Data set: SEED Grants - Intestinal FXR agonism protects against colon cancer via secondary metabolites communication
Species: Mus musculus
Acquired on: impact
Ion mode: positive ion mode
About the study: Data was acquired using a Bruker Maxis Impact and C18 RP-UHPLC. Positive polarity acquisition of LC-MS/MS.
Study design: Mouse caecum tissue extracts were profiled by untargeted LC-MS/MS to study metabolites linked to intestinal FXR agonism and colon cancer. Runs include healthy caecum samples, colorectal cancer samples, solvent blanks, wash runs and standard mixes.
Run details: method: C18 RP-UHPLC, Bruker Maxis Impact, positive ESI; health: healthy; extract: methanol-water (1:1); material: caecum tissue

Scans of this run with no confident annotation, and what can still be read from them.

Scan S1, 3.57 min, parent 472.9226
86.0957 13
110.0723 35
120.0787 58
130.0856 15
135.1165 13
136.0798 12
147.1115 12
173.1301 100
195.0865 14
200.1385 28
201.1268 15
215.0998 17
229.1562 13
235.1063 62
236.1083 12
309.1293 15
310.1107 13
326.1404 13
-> By mass alone: 135.1165 C10H15+, 86.0957 C5H12N+.

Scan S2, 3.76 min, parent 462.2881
97.1065 7
102.0553 9 C4H8NO2+
104.0536 59 C4H10NS+
125.0986 11
133.0319 95 C5H9O2S+
146.0959 8 C10H12N+
150.0584 100 C5H12NO2S+
151.0615 9
161.1304 9
172.0710 8
172.1274 6
173.0944 9
205.1375 7
235.1054 8
246.1214 7
316.1017 9
336.1031 7
390.1467 7
-> Tentative composition C23H44NO6S+. A better scan would help confirm this.

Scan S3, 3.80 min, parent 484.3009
107.0820 3 C3H11N2O2+
109.0767 2 C6H9N2+
110.0714 19 C5H8N3+
126.0517 2
156.0760 25 C6H10N3O2+
157.1193 3
166.0653 3 C12H8N+
193.1269 4
293.2060 2 C13H29N2O5+
420.2824 4
436.2929 4
438.2948 34 C23H40N3O5+ loss of CH2O2
439.2992 5
440.3044 8
466.2911 4 C24H40N3O6+ loss of H2O
467.2827 2
482.2891 4
484.3019 100 C24H42N3O7+ (precursor)
-> Tentative composition C24H42N3O7+.

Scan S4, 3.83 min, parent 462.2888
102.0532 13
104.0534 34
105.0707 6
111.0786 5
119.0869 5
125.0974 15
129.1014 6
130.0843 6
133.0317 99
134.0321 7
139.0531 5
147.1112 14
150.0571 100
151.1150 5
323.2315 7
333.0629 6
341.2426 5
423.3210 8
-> Tentative composition C23H44NO6S+. A better scan would help confirm this.

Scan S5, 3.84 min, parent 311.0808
92.0499 11 C6H6N+ (piece *c1ccc(N)cc1)
108.0450 43 C6H6NO+
141.0531 10
154.0612 17 C6H8N3O2+ (piece *Nc1cc(OC)nc(OC)n1)
155.0690 6
156.0113 30 C6H6NO2S+ (piece *S(=O)(=O)c1ccc(N)cc1)
156.0767 100 C6H10N3O2+ (piece *Nc1cc(OC)nc(OC)n1)
157.0808 9
173.0576 15 C9H7N3O+•
218.0232 7 C6H8N3O4S+ (piece *S(=O)(=O)Nc1cc(OC)nc(OC)n1)
230.0791 8
245.1031 14 C12H13N4O2+ loss of H2O2S
311.0803 13 C12H15N4O4S+ (precursor)
-> Likely Sulfadimethoxine, COc1cc(NS(=O)(=O)c2ccc(N)cc2)nc(OC)n1 (C12H14N4O4S, [M+H]+). Likely class: Benzene and substituted derivatives.
Chance of each structure for C12H14N4O4S [M+H]+: Sulfadimethoxine, COc1cc(NS(=O)(=O)c2ccc(N)cc2)nc(OC)n1, p=0.79; sulphamoprine, COc1cc(OC)nc(NS(=O)(=O)c2ccc(N)cc2)n1, p=0.09; Sulfadoxine, COc1ncnc(NS(=O)(=O)c2ccc(N)cc2)c1OC, p=0.05; other, p=0.07

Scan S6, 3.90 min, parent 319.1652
98.0996 5
106.0682 20
120.0817 10
124.0755 6 C7H10NO+
132.0818 9
134.0756 6
135.0659 15 C5H11O4+
145.1006 5 C11H13+
148.0757 100 C9H10NO+
149.0830 9
160.0732 4
166.0861 61 C9H12NO2+
167.0879 5
176.0663 16
194.0811 84 C10H12NO3+
195.0850 5
231.1527 4
-> Likely formula C17H22N2O4 ([M+H]+, ion C17H23N2O4+).

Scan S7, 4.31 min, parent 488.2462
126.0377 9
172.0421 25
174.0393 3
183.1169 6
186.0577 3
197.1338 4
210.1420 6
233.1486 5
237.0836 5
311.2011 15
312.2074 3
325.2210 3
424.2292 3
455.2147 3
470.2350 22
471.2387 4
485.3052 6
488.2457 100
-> Losses from the precursor: H2O to 470.2350, CH2O2 + H2O to 424.2292.

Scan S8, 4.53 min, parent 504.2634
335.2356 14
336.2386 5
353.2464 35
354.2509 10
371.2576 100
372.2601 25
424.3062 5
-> Likely formula C24H38O8S ([M+NH4]+, ion C24H42NO8S+). Some main peaks are unassigned, so the spectrum may be mixed.

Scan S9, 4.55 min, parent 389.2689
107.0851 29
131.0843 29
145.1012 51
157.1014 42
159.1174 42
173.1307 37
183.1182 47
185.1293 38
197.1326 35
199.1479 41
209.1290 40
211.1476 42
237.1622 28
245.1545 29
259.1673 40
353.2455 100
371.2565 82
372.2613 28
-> Composition C24H37O4+; not identified further.

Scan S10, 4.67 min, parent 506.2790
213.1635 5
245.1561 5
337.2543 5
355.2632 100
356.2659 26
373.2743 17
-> Composition C24H44NO8S+; not identified further. A better scan would help confirm this.

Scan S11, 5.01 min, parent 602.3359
132.1014 36 C6H14NO2+
133.1031 7
157.1022 6
159.1154 6
199.1491 11
209.1320 14 C16H17+
213.1642 9 C16H21+
214.1444 20 C11H20NO3+
225.1628 8 C17H21+
227.1438 18 C16H19O+
227.1807 10
319.2416 39 C24H31+
337.2530 80
338.2574 24
422.3386 7
468.3457 100 C27H48O6+•
469.3498 34
486.3567 16
-> Likely formula C30H51NO9S ([M+H]+, ion C30H52NO9S+). Likely class: Steroids and steroid derivatives.

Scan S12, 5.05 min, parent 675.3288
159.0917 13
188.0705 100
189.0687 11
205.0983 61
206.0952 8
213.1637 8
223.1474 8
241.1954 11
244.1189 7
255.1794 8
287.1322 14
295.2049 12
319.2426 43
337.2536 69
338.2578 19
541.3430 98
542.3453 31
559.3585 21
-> By mass alone: 159.0917 C10H11N2+.

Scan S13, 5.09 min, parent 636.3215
120.0815 20 C8H10N+
166.0864 76 C9H12NO2+
209.1331 19 C16H17+
213.1638 9 C16H21+
225.1642 7 C17H21+
227.1419 15 C16H19O+
227.1796 10 C17H23+
229.1577 10 C16H21O+
237.1666 7 C15H25S+
248.1282 22 C14H18NO3+
295.2039 11
319.2412 26 C24H31+
320.2436 11
337.2526 81 C24H33O+
338.2552 20
502.3309 100
503.3338 38
520.3423 14
-> Likely formula C33H49NO9S ([M+H]+, ion C33H50NO9S+). Likely class: Steroids and steroid derivatives.
Chance of each structure for C33H49NO9S [M+H]+: CC(CCC(=O)NC(Cc1ccccc1)C(=O)O)C1CCC2C3C(O)CC4CC(OS(=O)(=O)O)CCC4(C)C3CC(O)C12C (in silico), p=0.16; CC(CCC(=O)NC(Cc1ccccc1)C(=O)O)C1CCC2C3C(O)CC4CC(O)CCC4(C)C3CC(OS(=O)(=O)O)C12C (in silico), p=0.06; other, p=0.78

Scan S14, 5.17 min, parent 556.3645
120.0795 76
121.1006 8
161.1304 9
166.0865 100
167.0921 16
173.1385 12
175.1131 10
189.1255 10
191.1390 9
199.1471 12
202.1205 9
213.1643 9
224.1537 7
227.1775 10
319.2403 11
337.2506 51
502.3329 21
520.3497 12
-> Composition C33H50NO6+; not identified further. A better scan would help confirm this.

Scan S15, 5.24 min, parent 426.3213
119.0886 6
145.1006 7 C11H13+
159.1180 5
161.1316 7 C12H17+
199.1439 5
213.1629 10 C16H21+
227.1795 9 C17H23+
239.1780 4
245.1540 17
273.1850 4
337.2487 5
355.2620 100 C24H35O2+ loss of H9NO3
356.2647 17
373.2741 7 C24H37O3+ loss of 2 H2O + NH3
-> Likely cholic acid, CC(CCC(=O)O)C1CCC2C3C(O)CC4CC(O)CCC4(C)C3CC(O)C12C or a close isomer (C24H40O5, [M+NH4]+). Likely class: Steroids and steroid derivatives. A better scan would help confirm this.
Chance of each structure for C24H40O5 [M+NH4]+: cholic acid, CC(CCC(=O)O)C1CCC2C3C(O)CC4CC(O)CCC4(C)C3CC(O)C12C, p=0.25; 1beta,3alpha,7alpha-Trihydroxy-5beta-cholan-24-oic Acid, CC(CCC(=O)O)C1CCC2C3C(O)CC4CC(O)CC(O)C4(C)C3CCC12C, p=0.08; avicholic acid, CC(CCC(=O)O)C1C(O)CC2C3C(O)CC4CC(O)CCC4(C)C3CCC21C, p=0.05; CC(CCC(=O)O)C1CC(O)C2C3CCC4CC(O)CCC4(C)C3C(O)CC12C, p=0.03; other, p=0.59
